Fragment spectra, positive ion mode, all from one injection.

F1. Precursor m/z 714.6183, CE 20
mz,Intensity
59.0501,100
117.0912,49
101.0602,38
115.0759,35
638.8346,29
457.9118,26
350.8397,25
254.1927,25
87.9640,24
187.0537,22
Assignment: Tentative composition C49H80NO2+. A better scan would help confirm this. Observed at 20.7 min.
Peak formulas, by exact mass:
  m/z 59.0501 C3H7O+
  m/z 101.0602 C5H9O2+
  m/z 115.0759 C6H11O2+
  m/z 117.0912 C6H13O2+
  m/z 254.1927 C18H24N+

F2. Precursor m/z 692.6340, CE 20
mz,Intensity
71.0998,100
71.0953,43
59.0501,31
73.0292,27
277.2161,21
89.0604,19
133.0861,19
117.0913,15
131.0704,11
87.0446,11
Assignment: Tentative composition C47H82NO2+. A better scan would help confirm this. Much of the strong signal is not assigned to this ion. Observed at 20.8 min.

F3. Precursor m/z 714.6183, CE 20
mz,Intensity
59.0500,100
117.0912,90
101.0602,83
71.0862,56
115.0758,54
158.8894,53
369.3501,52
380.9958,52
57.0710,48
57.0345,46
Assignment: Tentatively the lipid CE 22:6 (C49H76O2, [M+NH4]+). A better scan would help confirm this. Observed at 20.8 min.
Peak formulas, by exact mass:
  m/z 57.0345 C3H5O+
  m/z 57.0710 C4H9+
  m/z 59.0500 C3H7O+
  m/z 71.0862 C5H11+
  m/z 101.0602 C5H9O2+
  m/z 115.0758 C6H11O2+
  m/z 117.0912 C6H13O2+
  m/z 369.3501 C27H45+

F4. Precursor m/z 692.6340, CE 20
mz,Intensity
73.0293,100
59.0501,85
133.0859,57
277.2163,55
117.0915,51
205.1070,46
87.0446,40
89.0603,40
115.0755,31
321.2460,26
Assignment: Tentative composition C47H82NO2+. Observed at 20.8 min.
Peak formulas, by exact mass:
  m/z 59.0501 C3H7O+
  m/z 73.0293 C3H5O2+
  m/z 87.0446 C4H7O2+
  m/z 115.0755 C6H11O2+
  m/z 117.0915 C6H13O2+
  m/z 277.2163 C18H29O2+

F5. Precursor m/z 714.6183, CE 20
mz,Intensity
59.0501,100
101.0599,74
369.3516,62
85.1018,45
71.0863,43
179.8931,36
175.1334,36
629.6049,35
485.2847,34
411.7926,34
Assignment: Tentative composition C47H81NNaO2+. Another ion of the same compound would help confirm this. Observed at 20.8 min.
Peak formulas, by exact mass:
  m/z 59.0501 C3H7O+
  m/z 71.0863 C5H11+
  m/z 85.1018 C6H13+
  m/z 101.0599 C5H9O2+

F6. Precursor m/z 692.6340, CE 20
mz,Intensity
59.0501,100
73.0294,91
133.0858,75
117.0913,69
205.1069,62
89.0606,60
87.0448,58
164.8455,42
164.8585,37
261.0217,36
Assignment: Tentative composition C47H82NO2+. A better scan would help confirm this. Observed at 20.8 min.

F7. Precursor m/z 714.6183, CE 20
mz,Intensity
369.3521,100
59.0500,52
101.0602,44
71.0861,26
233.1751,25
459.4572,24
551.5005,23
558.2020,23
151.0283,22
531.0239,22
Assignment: Tentatively the lipid CE 22:6 (C49H76O2, [M+NH4]+). Observed at 20.8 min.
Peak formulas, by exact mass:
  m/z 59.0500 C3H7O+
  m/z 71.0861 C5H11+
  m/z 101.0602 C5H9O2+
  m/z 369.3521 C27H45+
  m/z 459.4572 C32H59O+

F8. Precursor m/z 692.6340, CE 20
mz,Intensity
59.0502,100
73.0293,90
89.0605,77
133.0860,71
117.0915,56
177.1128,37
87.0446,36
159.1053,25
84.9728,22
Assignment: Tentative composition C47H82NO2+. Observed at 20.9 min.
Peak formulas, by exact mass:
  m/z 59.0502 C3H7O+
  m/z 73.0293 C3H5O2+
  m/z 87.0446 C4H7O2+
  m/z 117.0915 C6H13O2+

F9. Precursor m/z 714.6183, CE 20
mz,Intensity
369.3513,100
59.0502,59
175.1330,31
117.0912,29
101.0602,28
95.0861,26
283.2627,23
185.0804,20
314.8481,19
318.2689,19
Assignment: Tentative composition C47H81NNaO2+. Another ion of the same compound would help confirm this. Observed at 20.9 min.
Peak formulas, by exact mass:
  m/z 59.0502 C3H7O+
  m/z 95.0861 C7H11+
  m/z 101.0602 C5H9O2+
  m/z 117.0912 C6H13O2+
  m/z 283.2627 C18H35O2+

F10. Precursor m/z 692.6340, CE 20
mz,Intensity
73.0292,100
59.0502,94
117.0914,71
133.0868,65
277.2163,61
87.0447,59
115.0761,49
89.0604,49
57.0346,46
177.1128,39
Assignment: Tentative composition C47H82NO2+. Observed at 20.9 min.
Peak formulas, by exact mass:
  m/z 57.0346 C3H5O+
  m/z 59.0502 C3H7O+
  m/z 73.0292 C3H5O2+
  m/z 87.0447 C4H7O2+
  m/z 115.0761 C6H11O2+
  m/z 117.0914 C6H13O2+
  m/z 277.2163 C18H29O2+
Ranked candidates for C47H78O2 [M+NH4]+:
  0.06 CCCCCC=CCC=CCC=CCCCCC(=O)OC1CCC2(C)C(=CCC3C2CCC2(C)C(C(C)CCC(CC)C(C)C)CCC32)C1
  0.05 CCCCCC=CCC=CCC=CCC=CCCCC(=O)OC1CCC2(C)C(CCC3C2CCC2(C)C(C(C)CCCC(C)C)CCC32)C1
  0.89 something else

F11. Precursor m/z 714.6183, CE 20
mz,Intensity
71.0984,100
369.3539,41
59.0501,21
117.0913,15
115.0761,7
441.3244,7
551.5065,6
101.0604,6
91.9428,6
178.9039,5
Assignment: Tentative composition C49H80NO2+. Much of the strong signal is not assigned to this ion. Observed at 20.9 min.

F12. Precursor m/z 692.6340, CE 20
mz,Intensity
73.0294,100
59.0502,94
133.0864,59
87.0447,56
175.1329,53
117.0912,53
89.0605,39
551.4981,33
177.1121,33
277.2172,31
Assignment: Tentative composition C47H82NO2+. Observed at 20.9 min.
Peak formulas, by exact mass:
  m/z 59.0502 C3H7O+
  m/z 73.0294 C3H5O2+
  m/z 87.0447 C4H7O2+
  m/z 117.0912 C6H13O2+
  m/z 277.2172 C18H29O2+
Ranked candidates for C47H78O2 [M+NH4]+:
  0.06 CCCCCC=CCC=CCC=CCCCCC(=O)OC1CCC2(C)C(=CCC3C2CCC2(C)C(C(C)CCC(CC)C(C)C)CCC32)C1
  0.05 CCCCCC=CCC=CCC=CCC=CCCCC(=O)OC1CCC2(C)C(CCC3C2CCC2(C)C(C(C)CCCC(C)C)CCC32)C1
  0.89 something else

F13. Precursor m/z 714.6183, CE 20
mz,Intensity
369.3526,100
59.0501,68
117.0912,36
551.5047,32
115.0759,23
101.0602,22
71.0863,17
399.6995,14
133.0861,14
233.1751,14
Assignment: Tentative composition C49H80NO2+. Observed at 20.9 min.
Peak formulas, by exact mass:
  m/z 59.0501 C3H7O+
  m/z 71.0863 C5H11+
  m/z 101.0602 C5H9O2+
  m/z 115.0759 C6H11O2+
  m/z 117.0912 C6H13O2+
  m/z 369.3526 C27H45+

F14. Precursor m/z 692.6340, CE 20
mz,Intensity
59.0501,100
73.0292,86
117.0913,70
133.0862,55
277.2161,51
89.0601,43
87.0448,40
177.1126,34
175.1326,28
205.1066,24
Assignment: Tentative composition C47H82NO2+. Observed at 21.0 min.
Peak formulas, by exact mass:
  m/z 59.0501 C3H7O+
  m/z 73.0292 C3H5O2+
  m/z 87.0448 C4H7O2+
  m/z 117.0913 C6H13O2+
  m/z 277.2161 C18H29O2+
Ranked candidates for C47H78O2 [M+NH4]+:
  0.06 CCCCCC=CCC=CCC=CCCCCC(=O)OC1CCC2(C)C(=CCC3C2CCC2(C)C(C(C)CCC(CC)C(C)C)CCC32)C1
  0.05 CCCCCC=CCC=CCC=CCC=CCCCC(=O)OC1CCC2(C)C(CCC3C2CCC2(C)C(C(C)CCCC(C)C)CCC32)C1
  0.89 something else

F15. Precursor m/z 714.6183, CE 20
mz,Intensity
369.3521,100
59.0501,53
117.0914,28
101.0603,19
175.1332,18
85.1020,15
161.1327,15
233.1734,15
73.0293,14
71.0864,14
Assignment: Tentatively the lipid CE 22:6 (C49H76O2, [M+NH4]+). Observed at 21.0 min.
Peak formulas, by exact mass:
  m/z 59.0501 C3H7O+
  m/z 71.0864 C5H11+
  m/z 73.0293 C3H5O2+
  m/z 85.1020 C6H13+
  m/z 101.0603 C5H9O2+
  m/z 117.0914 C6H13O2+
  m/z 161.1327 C12H17+
  m/z 369.3521 C27H45+

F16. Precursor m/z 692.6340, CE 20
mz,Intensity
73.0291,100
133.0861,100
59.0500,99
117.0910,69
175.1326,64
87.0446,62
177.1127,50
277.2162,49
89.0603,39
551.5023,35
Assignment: Tentative composition C47H82NO2+. Observed at 21.0 min.
Peak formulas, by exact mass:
  m/z 59.0500 C3H7O+
  m/z 73.0291 C3H5O2+
  m/z 87.0446 C4H7O2+
  m/z 117.0910 C6H13O2+
  m/z 277.2162 C18H29O2+

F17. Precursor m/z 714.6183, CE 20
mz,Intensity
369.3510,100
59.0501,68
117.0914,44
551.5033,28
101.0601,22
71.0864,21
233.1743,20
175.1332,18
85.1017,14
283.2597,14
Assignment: Tentative composition C49H80NO2+. Observed at 21.0 min.
Peak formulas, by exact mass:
  m/z 59.0501 C3H7O+
  m/z 71.0864 C5H11+
  m/z 85.1017 C6H13+
  m/z 101.0601 C5H9O2+
  m/z 117.0914 C6H13O2+
  m/z 369.3510 C27H45+

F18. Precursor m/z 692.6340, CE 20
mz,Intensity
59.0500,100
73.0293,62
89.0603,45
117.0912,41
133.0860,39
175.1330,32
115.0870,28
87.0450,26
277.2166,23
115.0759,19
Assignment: Tentative composition C47H82NO2+. Observed at 21.0 min.
Peak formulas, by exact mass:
  m/z 59.0500 C3H7O+
  m/z 73.0293 C3H5O2+
  m/z 87.0450 C4H7O2+
  m/z 115.0759 C6H11O2+
  m/z 117.0912 C6H13O2+
  m/z 277.2166 C18H29O2+
Ranked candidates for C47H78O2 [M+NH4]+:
  0.06 CCCCCC=CCC=CCC=CCCCCC(=O)OC1CCC2(C)C(=CCC3C2CCC2(C)C(C(C)CCC(CC)C(C)C)CCC32)C1
  0.05 CCCCCC=CCC=CCC=CCC=CCCCC(=O)OC1CCC2(C)C(CCC3C2CCC2(C)C(C(C)CCCC(C)C)CCC32)C1
  0.89 something else

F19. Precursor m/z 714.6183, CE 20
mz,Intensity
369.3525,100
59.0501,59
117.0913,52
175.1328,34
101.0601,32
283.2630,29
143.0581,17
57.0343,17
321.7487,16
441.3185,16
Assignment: Tentatively the lipid CE 22:6 (C49H76O2, [M+NH4]+). Observed at 21.0 min.
Peak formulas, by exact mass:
  m/z 57.0343 C3H5O+
  m/z 59.0501 C3H7O+
  m/z 101.0601 C5H9O2+
  m/z 117.0913 C6H13O2+
  m/z 283.2630 C18H35O2+
  m/z 369.3525 C27H45+

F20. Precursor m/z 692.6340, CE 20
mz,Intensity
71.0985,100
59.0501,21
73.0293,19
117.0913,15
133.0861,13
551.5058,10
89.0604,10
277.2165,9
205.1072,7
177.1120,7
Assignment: Tentative composition C47H82NO2+. A better scan would help confirm this. Much of the strong signal is not assigned to this ion. Observed at 21.0 min.

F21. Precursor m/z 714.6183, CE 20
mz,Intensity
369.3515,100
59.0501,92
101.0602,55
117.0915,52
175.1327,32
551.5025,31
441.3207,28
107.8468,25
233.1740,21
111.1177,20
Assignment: Tentative composition C49H80NO2+. Observed at 21.1 min.
Peak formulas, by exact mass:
  m/z 59.0501 C3H7O+
  m/z 101.0602 C5H9O2+
  m/z 111.1177 C8H15+
  m/z 117.0915 C6H13O2+
  m/z 369.3515 C27H45+

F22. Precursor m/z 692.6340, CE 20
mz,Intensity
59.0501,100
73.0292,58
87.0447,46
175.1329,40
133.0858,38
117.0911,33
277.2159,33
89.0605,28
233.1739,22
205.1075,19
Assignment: Tentative composition C47H82NO2+. Observed at 21.1 min.
Peak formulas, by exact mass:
  m/z 59.0501 C3H7O+
  m/z 73.0292 C3H5O2+
  m/z 87.0447 C4H7O2+
  m/z 117.0911 C6H13O2+
  m/z 277.2159 C18H29O2+
Ranked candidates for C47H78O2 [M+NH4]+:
  0.06 CCCCCC=CCC=CCC=CCCCCC(=O)OC1CCC2(C)C(=CCC3C2CCC2(C)C(C(C)CCC(CC)C(C)C)CCC32)C1
  0.05 CCCCCC=CCC=CCC=CCC=CCCCC(=O)OC1CCC2(C)C(CCC3C2CCC2(C)C(C(C)CCCC(C)C)CCC32)C1
  0.89 something else

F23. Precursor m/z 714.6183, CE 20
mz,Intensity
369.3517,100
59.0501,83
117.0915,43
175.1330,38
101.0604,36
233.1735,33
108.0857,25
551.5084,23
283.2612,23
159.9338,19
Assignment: Tentative composition C49H80NO2+. Observed at 21.1 min.
Peak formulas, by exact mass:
  m/z 59.0501 C3H7O+
  m/z 101.0604 C5H9O2+
  m/z 117.0915 C6H13O2+
  m/z 283.2612 C18H35O2+
  m/z 369.3517 C27H45+

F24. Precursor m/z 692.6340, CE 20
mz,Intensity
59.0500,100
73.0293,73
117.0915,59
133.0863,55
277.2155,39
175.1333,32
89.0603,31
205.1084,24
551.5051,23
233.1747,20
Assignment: Tentative composition C47H82NO2+. Observed at 21.1 min.
Peak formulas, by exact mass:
  m/z 59.0500 C3H7O+
  m/z 73.0293 C3H5O2+
  m/z 117.0915 C6H13O2+
  m/z 277.2155 C18H29O2+

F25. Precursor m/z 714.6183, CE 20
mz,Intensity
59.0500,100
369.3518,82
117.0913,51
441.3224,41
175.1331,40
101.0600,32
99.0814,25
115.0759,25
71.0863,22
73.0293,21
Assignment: Tentatively the lipid CE 22:6 (C49H76O2, [M+NH4]+). Observed at 21.1 min.
Peak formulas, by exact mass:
  m/z 59.0500 C3H7O+
  m/z 71.0863 C5H11+
  m/z 73.0293 C3H5O2+
  m/z 99.0814 C6H11O+
  m/z 101.0600 C5H9O2+
  m/z 115.0759 C6H11O2+
  m/z 117.0913 C6H13O2+
  m/z 369.3518 C27H45+

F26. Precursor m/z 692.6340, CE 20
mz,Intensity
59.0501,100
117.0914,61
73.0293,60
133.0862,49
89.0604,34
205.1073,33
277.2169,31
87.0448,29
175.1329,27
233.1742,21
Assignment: Tentative composition C47H82NO2+. Observed at 21.1 min.
Peak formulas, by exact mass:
  m/z 59.0501 C3H7O+
  m/z 73.0293 C3H5O2+
  m/z 87.0448 C4H7O2+
  m/z 117.0914 C6H13O2+
  m/z 277.2169 C18H29O2+
Ranked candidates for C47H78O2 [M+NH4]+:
  0.06 CCCCCC=CCC=CCC=CCCCCC(=O)OC1CCC2(C)C(=CCC3C2CCC2(C)C(C(C)CCC(CC)C(C)C)CCC32)C1
  0.05 CCCCCC=CCC=CCC=CCC=CCCCC(=O)OC1CCC2(C)C(CCC3C2CCC2(C)C(C(C)CCCC(C)C)CCC32)C1
  0.89 something else

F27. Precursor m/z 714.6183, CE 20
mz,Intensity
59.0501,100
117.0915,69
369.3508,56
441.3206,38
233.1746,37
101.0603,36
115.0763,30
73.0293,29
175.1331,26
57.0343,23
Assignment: Tentatively the lipid CE 22:6 (C49H76O2, [M+NH4]+). Observed at 21.2 min.
Peak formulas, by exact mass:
  m/z 57.0343 C3H5O+
  m/z 59.0501 C3H7O+
  m/z 73.0293 C3H5O2+
  m/z 101.0603 C5H9O2+
  m/z 115.0763 C6H11O2+
  m/z 117.0915 C6H13O2+
  m/z 369.3508 C27H45+

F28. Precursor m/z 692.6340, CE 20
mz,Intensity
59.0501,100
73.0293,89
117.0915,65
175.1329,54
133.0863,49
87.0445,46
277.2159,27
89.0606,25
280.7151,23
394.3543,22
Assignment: Tentative composition C47H82NO2+. Observed at 21.2 min.
Peak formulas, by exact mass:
  m/z 59.0501 C3H7O+
  m/z 73.0293 C3H5O2+
  m/z 87.0445 C4H7O2+
  m/z 117.0915 C6H13O2+
  m/z 277.2159 C18H29O2+
Ranked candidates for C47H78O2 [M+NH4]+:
  0.06 CCCCCC=CCC=CCC=CCCCCC(=O)OC1CCC2(C)C(=CCC3C2CCC2(C)C(C(C)CCC(CC)C(C)C)CCC32)C1
  0.05 CCCCCC=CCC=CCC=CCC=CCCCC(=O)OC1CCC2(C)C(CCC3C2CCC2(C)C(C(C)CCCC(C)C)CCC32)C1
  0.89 something else

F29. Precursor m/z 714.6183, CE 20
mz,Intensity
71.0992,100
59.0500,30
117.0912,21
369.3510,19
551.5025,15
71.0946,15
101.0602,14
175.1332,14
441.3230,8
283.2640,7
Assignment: Tentative composition C49H80NO2+. A better scan would help confirm this. Much of the strong signal is not assigned to this ion. Observed at 21.2 min.

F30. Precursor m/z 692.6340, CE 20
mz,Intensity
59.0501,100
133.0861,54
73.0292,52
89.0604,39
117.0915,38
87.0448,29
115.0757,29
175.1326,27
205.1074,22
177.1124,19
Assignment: Tentative composition C47H82NO2+. Observed at 21.2 min.
Peak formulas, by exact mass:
  m/z 59.0501 C3H7O+
  m/z 73.0292 C3H5O2+
  m/z 87.0448 C4H7O2+
  m/z 115.0757 C6H11O2+
  m/z 117.0915 C6H13O2+
Ranked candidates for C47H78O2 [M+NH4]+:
  0.06 CCCCCC=CCC=CCC=CCCCCC(=O)OC1CCC2(C)C(=CCC3C2CCC2(C)C(C(C)CCC(CC)C(C)C)CCC32)C1
  0.05 CCCCCC=CCC=CCC=CCC=CCCCC(=O)OC1CCC2(C)C(CCC3C2CCC2(C)C(C(C)CCCC(C)C)CCC32)C1
  0.89 something else

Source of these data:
Organism: Homo sapiens
Instrument: Thermo Q Exactive Plus Orbitrap
This injection: material: adipose tissue; clinical group: lean; depot location: Visceral
Study: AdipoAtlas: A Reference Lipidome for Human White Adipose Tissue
